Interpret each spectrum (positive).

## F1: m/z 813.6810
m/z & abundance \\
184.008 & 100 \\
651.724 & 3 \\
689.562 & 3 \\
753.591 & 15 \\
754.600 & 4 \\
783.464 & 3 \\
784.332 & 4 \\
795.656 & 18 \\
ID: Probably SM 42:2;O2, C47H93N2O6P, as [M+H]+. This scan alone may not settle the call. (p = 0.83). RT = 23.7 min

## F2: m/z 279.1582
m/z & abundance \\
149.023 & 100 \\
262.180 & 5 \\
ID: Ion C16H23O4+, likely [M+H]+ of C16H22O4; structure open. (p = 0.77). RT = 23.8 min.
Possible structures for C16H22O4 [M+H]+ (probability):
  0.27 Dibutyl phthalate, CCCCOC(=O)c1ccccc1C(=O)OCCCC
  0.08 Diisobutyl phthalate, CC(C)COC(=O)c1ccccc1C(=O)OCC(C)C
  0.07 Octyl hydrogen phthalate, CCCCCCCCOC(=O)c1ccccc1C(=O)O
  0.58 other
Assigned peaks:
  149.023 C8H5O3+ (loss of C8H18O)

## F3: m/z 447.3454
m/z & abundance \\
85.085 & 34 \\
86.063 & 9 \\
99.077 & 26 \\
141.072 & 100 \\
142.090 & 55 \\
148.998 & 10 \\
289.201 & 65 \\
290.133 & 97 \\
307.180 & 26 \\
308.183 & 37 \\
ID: Tentative composition C28H47O4+. This scan alone may not settle the call. Some main peaks are unassigned, so the spectrum may be mixed. RT = 23.8 min

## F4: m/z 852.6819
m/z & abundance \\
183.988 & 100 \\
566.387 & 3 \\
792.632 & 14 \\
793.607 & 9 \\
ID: Tentative composition C50H95NO7P+. This scan alone may not settle the call. RT = 23.9 min

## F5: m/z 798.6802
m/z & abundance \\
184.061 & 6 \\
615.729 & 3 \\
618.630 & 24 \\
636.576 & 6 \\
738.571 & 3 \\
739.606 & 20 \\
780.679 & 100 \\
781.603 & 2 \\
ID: Ion formula C47H92NO8+; adduct and structure open. This scan alone may not settle the call. RT = 23.9 min

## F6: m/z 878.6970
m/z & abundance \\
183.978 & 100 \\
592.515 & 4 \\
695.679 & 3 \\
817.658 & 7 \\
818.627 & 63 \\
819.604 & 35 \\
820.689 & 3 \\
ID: Tentative composition C52H97NO7P+. RT = 24.0 min

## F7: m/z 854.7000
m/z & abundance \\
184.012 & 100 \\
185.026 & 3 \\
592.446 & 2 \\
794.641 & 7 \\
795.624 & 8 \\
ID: Tentative composition C50H97NO7P+. This scan alone may not settle the call. (p = 0.79). RT = 24.0 min.
Assigned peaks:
  795.624 C47H88O7P+ (loss of C3H9N)
  794.641 C47H89NO6P+ (loss of C3H8O)

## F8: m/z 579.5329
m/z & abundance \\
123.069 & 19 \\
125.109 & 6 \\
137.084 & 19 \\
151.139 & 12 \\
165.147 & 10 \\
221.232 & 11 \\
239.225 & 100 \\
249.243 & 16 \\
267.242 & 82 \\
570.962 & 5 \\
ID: Ion formula C37H71O4+; adduct and structure open. This scan alone may not settle the call. RT = 24.0 min

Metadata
Instrument: LTQ Velos ETD
Study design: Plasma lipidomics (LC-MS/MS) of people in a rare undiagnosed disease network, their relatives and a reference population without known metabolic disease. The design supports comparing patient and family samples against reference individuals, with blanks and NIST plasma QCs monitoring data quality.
Run type: pooled QC
Method: LC-MS/MS lipidomics positive mode
Title: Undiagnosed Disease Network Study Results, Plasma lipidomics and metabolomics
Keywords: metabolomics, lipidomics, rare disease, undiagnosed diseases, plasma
